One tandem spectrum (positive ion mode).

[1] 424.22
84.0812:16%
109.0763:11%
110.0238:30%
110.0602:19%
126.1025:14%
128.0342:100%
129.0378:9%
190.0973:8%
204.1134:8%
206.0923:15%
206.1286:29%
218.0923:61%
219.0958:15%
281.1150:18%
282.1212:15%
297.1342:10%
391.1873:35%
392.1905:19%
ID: Low-mass fragments fit 128.0342 C5H6NO3+, 110.0602 C6H8NO+, 110.0238 C5H4NO2+, 109.0763 C6H9N2+, 84.0812 C5H10N+. No confident formula. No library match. Eluted at 287 s.

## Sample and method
Organism or sample type: Euphorbiaceae
MS platform: Q-Exactive Plus
Preparation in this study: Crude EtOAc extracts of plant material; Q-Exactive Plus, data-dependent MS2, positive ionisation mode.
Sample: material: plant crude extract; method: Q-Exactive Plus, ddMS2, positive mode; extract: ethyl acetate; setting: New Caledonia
Dataset: New Caledonian Euphorbiaceae part1
Accession: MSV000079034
